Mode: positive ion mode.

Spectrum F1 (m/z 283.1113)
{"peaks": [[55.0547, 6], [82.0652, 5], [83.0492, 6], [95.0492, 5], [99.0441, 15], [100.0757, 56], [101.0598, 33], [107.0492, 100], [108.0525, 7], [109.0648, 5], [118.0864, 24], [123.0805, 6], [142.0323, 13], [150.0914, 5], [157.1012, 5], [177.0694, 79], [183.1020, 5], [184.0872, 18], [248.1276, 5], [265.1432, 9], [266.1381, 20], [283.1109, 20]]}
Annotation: Tentative composition C13H19N2O3S+. (p = 0.65). RT 2.8 min.

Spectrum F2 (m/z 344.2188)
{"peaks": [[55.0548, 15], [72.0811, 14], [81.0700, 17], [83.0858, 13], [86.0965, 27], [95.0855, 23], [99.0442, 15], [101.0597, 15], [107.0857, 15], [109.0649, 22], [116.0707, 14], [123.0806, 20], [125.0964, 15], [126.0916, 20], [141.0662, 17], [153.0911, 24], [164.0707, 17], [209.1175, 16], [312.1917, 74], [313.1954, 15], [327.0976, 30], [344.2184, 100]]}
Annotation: Losses from the precursor: CH4O to 312.1917. By mass alone: 109.0649 C7H9O+, 95.0855 C7H11+, 86.0965 C5H12N+. Commonly read as 86.0965 (leucine or isoleucine immonium), though other structures fit. No confident formula. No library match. RT 2.9 min.

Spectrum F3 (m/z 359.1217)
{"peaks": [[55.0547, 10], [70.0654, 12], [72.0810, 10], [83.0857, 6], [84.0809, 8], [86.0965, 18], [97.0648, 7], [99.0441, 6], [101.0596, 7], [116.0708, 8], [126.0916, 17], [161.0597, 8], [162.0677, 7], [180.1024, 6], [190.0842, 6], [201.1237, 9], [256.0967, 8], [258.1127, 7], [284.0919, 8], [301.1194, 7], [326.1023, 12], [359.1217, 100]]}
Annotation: By mass alone: 126.0916 C7H12NO+, 86.0965 C5H12N+, 70.0654 C4H8N+. Commonly read as 86.0965 (leucine or isoleucine immonium), 70.0654 (proline immonium), though other structures fit. Ranked ion formulas (unconfirmed): C16H20N2NaO6+ (94% of fragment height). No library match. RT 2.8 min.

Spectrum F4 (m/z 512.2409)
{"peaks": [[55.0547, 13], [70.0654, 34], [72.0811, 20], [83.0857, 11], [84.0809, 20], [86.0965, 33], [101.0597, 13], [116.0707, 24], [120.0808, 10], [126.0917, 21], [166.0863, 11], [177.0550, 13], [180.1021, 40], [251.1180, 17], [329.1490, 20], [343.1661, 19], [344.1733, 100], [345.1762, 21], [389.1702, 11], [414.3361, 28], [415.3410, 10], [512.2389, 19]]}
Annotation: By mass alone: 116.0707 C5H10NO2+, 86.0965 C5H12N+, 70.0654 C4H8N+. Commonly read as 86.0965 (leucine or isoleucine immonium), 70.0654 (proline immonium), though other structures fit. No confident formula. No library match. RT 2.9 min.

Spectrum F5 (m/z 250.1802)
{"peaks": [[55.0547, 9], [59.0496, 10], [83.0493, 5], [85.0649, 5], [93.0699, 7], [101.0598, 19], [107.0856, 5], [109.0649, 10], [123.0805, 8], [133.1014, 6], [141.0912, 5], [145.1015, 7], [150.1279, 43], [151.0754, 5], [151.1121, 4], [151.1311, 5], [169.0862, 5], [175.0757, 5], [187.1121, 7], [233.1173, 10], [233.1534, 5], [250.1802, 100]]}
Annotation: Losses from the precursor: NH3 to 233.1534. Fragments: 150.1279 C10H16N+, 109.0649 C7H9O+, 101.0598 C5H9O2+, 59.0496 C3H7O+. C15H24NO2+; most likely C15H23NO2 as [M+H]+. No structure assigned. (p = 0.76). RT 2.9 min.

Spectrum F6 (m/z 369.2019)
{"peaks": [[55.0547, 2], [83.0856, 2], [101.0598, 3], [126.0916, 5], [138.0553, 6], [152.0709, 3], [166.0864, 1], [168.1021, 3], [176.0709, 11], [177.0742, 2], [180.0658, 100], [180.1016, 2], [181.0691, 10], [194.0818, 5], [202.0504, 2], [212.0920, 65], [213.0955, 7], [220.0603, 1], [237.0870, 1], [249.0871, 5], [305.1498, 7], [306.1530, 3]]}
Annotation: Fragments: 212.0920 C10H14NO4+, 180.0658 C9H10NO3+. Tentative composition C18H29N2O6+. (p = 0.51). RT 3.2 min.

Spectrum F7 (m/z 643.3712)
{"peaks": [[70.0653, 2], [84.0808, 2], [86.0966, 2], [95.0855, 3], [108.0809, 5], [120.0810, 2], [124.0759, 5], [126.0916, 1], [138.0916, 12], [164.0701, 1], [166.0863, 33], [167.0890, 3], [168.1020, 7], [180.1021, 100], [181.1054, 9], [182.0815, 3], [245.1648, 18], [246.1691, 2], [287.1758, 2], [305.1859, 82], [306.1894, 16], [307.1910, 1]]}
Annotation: By mass alone: 138.0916 C8H12NO+, 124.0759 C7H10NO+. No confident formula. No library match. RT 3.1 min.

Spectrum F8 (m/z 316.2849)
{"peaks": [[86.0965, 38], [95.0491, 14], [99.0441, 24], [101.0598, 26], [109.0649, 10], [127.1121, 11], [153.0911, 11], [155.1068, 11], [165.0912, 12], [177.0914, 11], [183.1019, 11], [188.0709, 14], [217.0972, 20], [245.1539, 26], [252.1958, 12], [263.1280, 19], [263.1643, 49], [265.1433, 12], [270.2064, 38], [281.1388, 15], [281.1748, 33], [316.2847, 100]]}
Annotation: Tentative composition C18H38NO3+. The call may need more than this one scan. RT 2.9 min.

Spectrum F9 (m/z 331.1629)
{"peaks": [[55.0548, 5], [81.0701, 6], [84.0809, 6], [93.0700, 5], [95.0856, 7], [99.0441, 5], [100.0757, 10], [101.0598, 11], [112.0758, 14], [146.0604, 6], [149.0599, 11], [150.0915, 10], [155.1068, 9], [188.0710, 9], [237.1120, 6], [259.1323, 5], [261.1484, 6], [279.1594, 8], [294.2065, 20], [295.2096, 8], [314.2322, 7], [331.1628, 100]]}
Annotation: By mass alone: 150.0915 C9H12NO+, 112.0758 C6H10NO+, 101.0598 C5H9O2+. No confident formula. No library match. RT 3.0 min.

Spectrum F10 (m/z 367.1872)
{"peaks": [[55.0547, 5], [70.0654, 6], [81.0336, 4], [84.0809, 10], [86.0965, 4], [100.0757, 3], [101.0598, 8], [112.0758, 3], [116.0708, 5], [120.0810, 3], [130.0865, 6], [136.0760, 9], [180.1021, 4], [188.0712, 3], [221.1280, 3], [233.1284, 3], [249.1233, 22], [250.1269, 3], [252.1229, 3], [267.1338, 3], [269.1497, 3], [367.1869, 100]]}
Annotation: Tentative composition C18H27N2O6+. This ion alone may not settle the call. (p = 0.72). RT 2.5 min.

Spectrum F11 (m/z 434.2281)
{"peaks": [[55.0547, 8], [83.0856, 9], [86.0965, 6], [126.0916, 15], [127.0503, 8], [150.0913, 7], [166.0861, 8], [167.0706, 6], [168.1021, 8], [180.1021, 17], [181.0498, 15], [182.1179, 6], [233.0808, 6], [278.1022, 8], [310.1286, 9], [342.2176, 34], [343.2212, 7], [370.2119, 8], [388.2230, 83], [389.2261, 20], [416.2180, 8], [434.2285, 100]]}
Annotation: Losses from the precursor: CH2O2 to 388.2230. Assigned ions: 388.2230 C21H30N3O4+, 342.2176 C20H28N3O2+, 180.1021 C10H14NO2+, 126.0916 C7H12NO+. Tentative composition C22H32N3O6+. (p = 0.83). RT 3.1 min.

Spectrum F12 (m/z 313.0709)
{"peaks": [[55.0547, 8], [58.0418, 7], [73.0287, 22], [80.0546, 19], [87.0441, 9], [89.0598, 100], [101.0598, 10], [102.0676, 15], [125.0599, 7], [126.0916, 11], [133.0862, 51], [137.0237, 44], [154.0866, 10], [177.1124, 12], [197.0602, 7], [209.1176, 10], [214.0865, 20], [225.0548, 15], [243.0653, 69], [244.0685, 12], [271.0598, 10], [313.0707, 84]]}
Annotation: Losses from the precursor: C2H2O to 271.0598. By mass alone: 133.0862 C6H13O3+, 89.0598 C4H9O2+, 73.0287 C3H5O2+. Commonly read as 133.0862 (polyethylene glycol unit), 89.0598 (polyethylene glycol unit), though other structures fit. No confident formula. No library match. RT 2.8 min.

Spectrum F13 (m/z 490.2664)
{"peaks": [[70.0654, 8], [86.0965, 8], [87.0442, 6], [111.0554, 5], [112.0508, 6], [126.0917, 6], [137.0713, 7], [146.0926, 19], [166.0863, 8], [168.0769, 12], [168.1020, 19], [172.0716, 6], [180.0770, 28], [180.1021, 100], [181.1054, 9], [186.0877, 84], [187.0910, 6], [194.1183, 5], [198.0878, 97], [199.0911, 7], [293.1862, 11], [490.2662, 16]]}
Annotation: Tentative composition C24H36N5O6+. The call may need more than this one scan. (p = 0.60). RT 3.0 min.

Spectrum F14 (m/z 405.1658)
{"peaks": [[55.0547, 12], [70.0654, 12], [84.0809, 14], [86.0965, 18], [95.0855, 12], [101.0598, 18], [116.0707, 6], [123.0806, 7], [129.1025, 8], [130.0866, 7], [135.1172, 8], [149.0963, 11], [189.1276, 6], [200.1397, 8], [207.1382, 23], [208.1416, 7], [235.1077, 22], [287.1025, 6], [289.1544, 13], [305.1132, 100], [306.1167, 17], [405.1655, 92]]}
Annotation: By mass alone: 101.0598 C5H9O2+, 86.0965 C5H12N+, 84.0809 C5H10N+. Commonly read as 86.0965 (leucine or isoleucine immonium), though other structures fit. Ranked ion formulas (unconfirmed): C20H25N2O7+ (91% of fragment height). If right, neutral C20H24N2O7, [M+H]+. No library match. RT 2.4 min.

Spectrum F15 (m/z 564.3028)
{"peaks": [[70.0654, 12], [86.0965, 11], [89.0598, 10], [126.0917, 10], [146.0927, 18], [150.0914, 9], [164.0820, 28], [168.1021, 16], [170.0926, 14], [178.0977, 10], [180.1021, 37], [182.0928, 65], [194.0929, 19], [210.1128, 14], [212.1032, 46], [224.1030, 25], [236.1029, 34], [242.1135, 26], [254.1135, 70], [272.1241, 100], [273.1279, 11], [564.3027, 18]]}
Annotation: By mass alone: 170.0926 C7H12N3O2+, 146.0927 C5H12N3O2+, 70.0654 C4H8N+. Ranked ion formulas (unconfirmed): C27H42N5O8+ (100% of fragment height). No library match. RT 3.0 min.

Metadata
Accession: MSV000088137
